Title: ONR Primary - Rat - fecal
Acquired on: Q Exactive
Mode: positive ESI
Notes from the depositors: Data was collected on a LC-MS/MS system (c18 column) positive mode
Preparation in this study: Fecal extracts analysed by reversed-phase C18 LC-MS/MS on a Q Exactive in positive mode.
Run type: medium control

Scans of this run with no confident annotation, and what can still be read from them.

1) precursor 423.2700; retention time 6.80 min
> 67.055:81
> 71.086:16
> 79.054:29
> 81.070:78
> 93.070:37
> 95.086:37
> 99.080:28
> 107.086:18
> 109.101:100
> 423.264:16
By mass alone: 109.101 C8H13+, 107.086 C8H11+, 99.080 C6H11O+, 95.086 C7H11+, 93.070 C7H9+, 81.070 C6H9+, 79.054 C6H7+, 71.086 C5H11+, 67.055 C5H7+. Formula candidates: C19H39N2O8+ (score 0.10, explains 86%). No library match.

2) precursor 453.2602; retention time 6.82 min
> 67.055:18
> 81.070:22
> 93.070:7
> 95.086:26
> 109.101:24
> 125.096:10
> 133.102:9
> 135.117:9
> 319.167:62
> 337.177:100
Best ion formula, uncertain: C26H38NaO5+. (p = 0.52).
Annotated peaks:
m/z 67.055 C5H7+
m/z 81.070 C6H9+
m/z 93.070 C7H9+
m/z 95.086 C7H11+
m/z 109.101 C8H13+
m/z 125.096 C8H13O+
m/z 133.102 C10H13+
m/z 135.117 C10H15+
m/z 319.167 C20H24NaO2+
m/z 337.177 C20H26NaO3+

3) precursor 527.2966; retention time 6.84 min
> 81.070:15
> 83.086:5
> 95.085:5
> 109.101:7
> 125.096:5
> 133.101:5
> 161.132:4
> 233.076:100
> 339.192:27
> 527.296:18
By mass alone: 125.096 C8H13O+, 109.101 C8H13+, 95.085 C7H11+, 83.086 C6H11+, 81.070 C6H9+. Formula candidates: C26H43N2O9+ (score 0.09, explains 90%). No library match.

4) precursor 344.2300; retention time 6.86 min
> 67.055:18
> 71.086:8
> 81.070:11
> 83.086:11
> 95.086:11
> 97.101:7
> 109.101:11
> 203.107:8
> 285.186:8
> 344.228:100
By mass alone: 109.101 C8H13+, 97.101 C7H13+, 95.086 C7H11+, 83.086 C6H11+, 81.070 C6H9+, 71.086 C5H11+, 67.055 C5H7+. Formula: undetermined. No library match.

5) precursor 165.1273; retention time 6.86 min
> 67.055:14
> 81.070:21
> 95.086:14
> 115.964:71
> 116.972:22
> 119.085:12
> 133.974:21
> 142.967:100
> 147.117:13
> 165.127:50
Best ion formula, uncertain: C11H17O+. Much of the strong signal is not assigned to this ion.

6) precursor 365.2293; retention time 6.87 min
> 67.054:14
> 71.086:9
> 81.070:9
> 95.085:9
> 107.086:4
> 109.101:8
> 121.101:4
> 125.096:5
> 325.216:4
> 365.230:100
Best ion formula, uncertain: C19H34NaO5+. Another ion of the same compound would help confirm this. (p = 0.85).
Annotated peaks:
m/z 67.054 C5H7+
m/z 71.086 C5H11+
m/z 81.070 C6H9+
m/z 95.085 C7H11+
m/z 107.086 C8H11+
m/z 109.101 C8H13+
m/z 121.101 C9H13+
m/z 125.096 C8H13O+
m/z 365.230 C19H34NaO5+ (precursor)

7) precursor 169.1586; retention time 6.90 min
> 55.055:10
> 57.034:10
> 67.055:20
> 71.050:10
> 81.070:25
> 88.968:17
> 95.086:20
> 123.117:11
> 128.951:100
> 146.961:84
Likely formula C11H20O ([M+H]+, ion C11H21O+). Much of the strong signal is not assigned to this ion.

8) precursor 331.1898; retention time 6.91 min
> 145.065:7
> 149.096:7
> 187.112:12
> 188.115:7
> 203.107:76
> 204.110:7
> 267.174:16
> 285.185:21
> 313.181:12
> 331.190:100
[M+H]+ of C20H26O4; probably 15-Hydroxy-7-oxodehydroabietic acid, CC(C)(O)c1ccc2c(c1)C(=O)CC1C(C)(C(=O)O)CCCC21C or a near isomer. Likely class: Prenol lipids. (p = 0.75).
Structure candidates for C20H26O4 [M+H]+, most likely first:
15-Hydroxy-7-oxodehydroabietic acid, CC(C)(O)c1ccc2c(c1)C(=O)CC1C(C)(C(=O)O)CCCC21C 0.21
C=C1C(=O)C23CCC4C(C)(C(=O)O)CCCC4(C)C2=CCC1(O)C3 0.04
none of these 0.75
Annotated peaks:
m/z 145.065 C10H9O+
m/z 149.096 C10H13O+
m/z 187.112 C13H15O+
m/z 203.107 C13H15O2+
m/z 267.174 C19H23O+ (loss of CH2O2 + H2O)
m/z 285.185 C19H25O2+ (loss of CH2O2)
m/z 313.181 C20H25O3+ (loss of H2O)
m/z 331.190 C20H27O4+ (precursor)

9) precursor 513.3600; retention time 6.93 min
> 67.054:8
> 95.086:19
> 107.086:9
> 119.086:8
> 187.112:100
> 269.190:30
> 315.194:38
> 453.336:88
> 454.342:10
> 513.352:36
By mass alone: 119.086 C9H11+, 107.086 C8H11+, 95.086 C7H11+, 67.054 C5H7+. Formula: undetermined. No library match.

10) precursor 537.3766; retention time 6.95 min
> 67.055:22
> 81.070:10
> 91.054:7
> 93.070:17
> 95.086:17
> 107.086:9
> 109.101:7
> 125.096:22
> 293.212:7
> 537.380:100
Formula candidates: C31H53O7+ (score 0.56, explains 92%). If right, neutral C31H52O7, [M+H]+. Under C31H53O7+: fragment formulas: 293.212 C18H29O3+, 125.096 C8H13O+, 109.101 C8H13+, 107.086 C8H11+, 95.086 C7H11+, 93.070 C7H9+, 91.054 C7H7+, 81.070 C6H9+, 67.055 C5H7+. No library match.

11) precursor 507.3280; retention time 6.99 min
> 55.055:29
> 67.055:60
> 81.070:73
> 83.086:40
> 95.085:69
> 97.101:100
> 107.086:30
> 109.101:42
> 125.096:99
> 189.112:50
Best ion formula, uncertain: C27H48NaO7+. Another ion of the same compound would help confirm this. (p = 0.69).
Annotated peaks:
m/z 55.055 C4H7+
m/z 67.055 C5H7+
m/z 81.070 C6H9+
m/z 83.086 C6H11+
m/z 95.085 C7H11+
m/z 97.101 C7H13+
m/z 107.086 C8H11+
m/z 109.101 C8H13+
m/z 125.096 C8H13O+
m/z 189.112 C9H17O4+

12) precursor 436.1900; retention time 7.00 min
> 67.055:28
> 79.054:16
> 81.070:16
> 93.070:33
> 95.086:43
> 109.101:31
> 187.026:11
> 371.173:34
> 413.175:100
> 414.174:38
By mass alone: 109.101 C8H13+, 95.086 C7H11+, 93.070 C7H9+, 81.070 C6H9+, 79.054 C6H7+, 67.055 C5H7+. Formula: undetermined. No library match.

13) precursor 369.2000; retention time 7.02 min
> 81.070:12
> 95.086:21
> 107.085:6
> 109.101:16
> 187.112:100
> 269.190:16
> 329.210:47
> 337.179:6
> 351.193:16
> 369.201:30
By mass alone: 109.101 C8H13+, 107.085 C8H11+, 95.086 C7H11+, 81.070 C6H9+. Formula: undetermined. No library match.

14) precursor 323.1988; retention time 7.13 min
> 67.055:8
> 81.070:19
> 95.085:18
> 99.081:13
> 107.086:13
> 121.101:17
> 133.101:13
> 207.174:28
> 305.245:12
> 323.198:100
Best ion formula, uncertain: C20H28NaO2+. Another ion of the same compound would help confirm this. (p = 0.65).
Annotated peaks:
m/z 67.055 C5H7+
m/z 81.070 C6H9+
m/z 95.085 C7H11+
m/z 99.081 C6H11O+
m/z 107.086 C8H11+
m/z 121.101 C9H13+
m/z 133.101 C10H13+
m/z 207.174 C14H23O+
m/z 323.198 C20H28NaO2+ (precursor)

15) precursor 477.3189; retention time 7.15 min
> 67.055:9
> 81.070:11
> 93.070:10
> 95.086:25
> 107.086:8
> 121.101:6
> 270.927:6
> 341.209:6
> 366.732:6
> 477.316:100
By mass alone: 121.101 C9H13+, 107.086 C8H11+, 95.086 C7H11+, 93.070 C7H9+, 81.070 C6H9+, 67.055 C5H7+. Formula candidates: C28H45O6+ (score 0.16, explains 57%). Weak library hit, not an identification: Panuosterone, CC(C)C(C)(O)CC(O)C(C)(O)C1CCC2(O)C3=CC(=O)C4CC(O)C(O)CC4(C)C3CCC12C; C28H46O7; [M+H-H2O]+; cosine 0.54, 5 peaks.

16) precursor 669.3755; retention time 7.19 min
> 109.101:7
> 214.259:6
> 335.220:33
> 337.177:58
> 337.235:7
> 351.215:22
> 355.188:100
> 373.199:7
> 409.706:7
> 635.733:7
By mass alone: 109.101 C8H13+. Formula: undetermined. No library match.

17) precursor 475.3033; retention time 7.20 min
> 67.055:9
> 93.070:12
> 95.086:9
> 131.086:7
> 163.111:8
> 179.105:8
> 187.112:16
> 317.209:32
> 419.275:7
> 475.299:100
By mass alone: 95.086 C7H11+, 93.070 C7H9+, 67.055 C5H7+. Formula: undetermined. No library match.

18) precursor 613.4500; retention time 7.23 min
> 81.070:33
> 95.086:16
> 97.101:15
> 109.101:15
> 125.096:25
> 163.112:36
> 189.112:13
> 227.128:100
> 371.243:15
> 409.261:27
By mass alone: 125.096 C8H13O+, 109.101 C8H13+, 97.101 C7H13+, 95.086 C7H11+, 81.070 C6H9+. Formula: undetermined. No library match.

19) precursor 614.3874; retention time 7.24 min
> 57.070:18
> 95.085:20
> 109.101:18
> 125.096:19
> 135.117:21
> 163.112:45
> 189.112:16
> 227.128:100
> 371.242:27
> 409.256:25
By mass alone: 163.112 C11H15O+, 135.117 C10H15+, 125.096 C8H13O+, 109.101 C8H13+, 95.085 C7H11+, 57.070 C4H9+. Formula: undetermined. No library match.

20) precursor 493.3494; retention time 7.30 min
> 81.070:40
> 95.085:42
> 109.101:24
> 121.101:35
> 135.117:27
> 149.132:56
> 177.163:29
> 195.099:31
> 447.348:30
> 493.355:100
By mass alone: 149.132 C11H17+, 135.117 C10H15+, 121.101 C9H13+, 109.101 C8H13+, 95.085 C7H11+, 81.070 C6H9+. Formula: undetermined. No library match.

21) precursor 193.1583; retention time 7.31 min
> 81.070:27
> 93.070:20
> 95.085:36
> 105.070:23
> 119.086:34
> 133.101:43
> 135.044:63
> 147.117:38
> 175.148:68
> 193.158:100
Likely formula C13H20O ([M+H]+, ion C13H21O+). (p = 0.80).
Annotated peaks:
m/z 81.070 C6H9+
m/z 93.070 C7H9+
m/z 95.085 C7H11+ (loss of C6H10O)
m/z 105.070 C8H9+ (loss of C5H12O)
m/z 119.086 C9H11+ (loss of C4H10O)
m/z 133.101 C10H13+ (loss of C3H8O)
m/z 147.117 C11H15+ (loss of C2H6O)
m/z 175.148 C13H19+ (loss of H2O)
m/z 193.158 C13H21O+ (precursor)

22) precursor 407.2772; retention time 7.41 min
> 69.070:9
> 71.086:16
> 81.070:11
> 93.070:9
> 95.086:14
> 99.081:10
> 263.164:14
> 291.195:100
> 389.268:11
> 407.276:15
Losses from the precursor: H2O to 389.268. Formula candidates: C24H39O5+ (score 0.89, explains 81%). Under C24H39O5+: peaks explained: 389.268 C24H37O4+, 291.195 C18H27O3+, 263.164 C16H23O3+, 99.081 C6H11O+, 95.086 C7H11+, 93.070 C7H9+, 81.070 C6H9+, 71.086 C5H11+, 69.070 C5H9+. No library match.

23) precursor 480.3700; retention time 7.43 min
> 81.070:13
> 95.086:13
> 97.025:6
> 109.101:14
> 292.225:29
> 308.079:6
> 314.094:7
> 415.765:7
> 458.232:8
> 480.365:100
By mass alone: 109.101 C8H13+, 95.086 C7H11+, 81.070 C6H9+. Formula: undetermined. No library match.

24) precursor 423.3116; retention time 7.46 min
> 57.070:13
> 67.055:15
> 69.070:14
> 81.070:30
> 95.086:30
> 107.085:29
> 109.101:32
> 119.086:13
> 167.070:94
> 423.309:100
By mass alone: 167.070 C9H11O3+, 119.086 C9H11+, 109.101 C8H13+, 107.085 C8H11+, 95.086 C7H11+, 81.070 C6H9+, 69.070 C5H9+, 67.055 C5H7+, 57.070 C4H9+. Formula: undetermined. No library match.

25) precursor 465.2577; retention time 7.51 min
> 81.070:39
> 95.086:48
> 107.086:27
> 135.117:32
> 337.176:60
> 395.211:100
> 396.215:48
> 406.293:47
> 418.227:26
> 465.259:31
By mass alone: 135.117 C10H15+, 107.086 C8H11+, 95.086 C7H11+, 81.070 C6H9+. Formula: undetermined. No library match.

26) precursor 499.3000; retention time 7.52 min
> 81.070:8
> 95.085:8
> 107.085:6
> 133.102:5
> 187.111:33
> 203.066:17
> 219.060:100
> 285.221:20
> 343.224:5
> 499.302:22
By mass alone: 133.102 C10H13+, 107.085 C8H11+, 95.085 C7H11+, 81.070 C6H9+. Formula: undetermined. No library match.

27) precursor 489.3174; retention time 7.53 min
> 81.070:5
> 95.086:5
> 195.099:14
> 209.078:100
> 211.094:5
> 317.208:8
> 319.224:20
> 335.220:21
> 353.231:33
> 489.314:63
By mass alone: 95.086 C7H11+, 81.070 C6H9+. Formula candidates: C27H46NaO6+ (score 0.12, explains 87%). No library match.

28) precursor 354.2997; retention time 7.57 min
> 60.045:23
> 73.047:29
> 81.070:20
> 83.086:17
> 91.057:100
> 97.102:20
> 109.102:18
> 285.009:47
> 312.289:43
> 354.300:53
Composition C21H40NO3+; not identified further. This scan alone may not settle the call.

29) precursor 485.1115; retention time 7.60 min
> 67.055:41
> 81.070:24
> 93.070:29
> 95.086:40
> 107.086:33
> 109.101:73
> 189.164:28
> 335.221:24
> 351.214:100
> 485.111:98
By mass alone: 109.101 C8H13+, 107.086 C8H11+, 95.086 C7H11+, 93.070 C7H9+, 81.070 C6H9+, 67.055 C5H7+. Formula: undetermined. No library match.

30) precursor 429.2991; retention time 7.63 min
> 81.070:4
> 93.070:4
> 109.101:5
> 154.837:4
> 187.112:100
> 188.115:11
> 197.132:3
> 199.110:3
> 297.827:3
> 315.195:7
Best ion formula, uncertain: C27H41O4+. (p = 0.85).
Annotated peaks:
m/z 109.101 C8H13+
m/z 187.112 C13H15O+
m/z 315.195 C20H27O3+
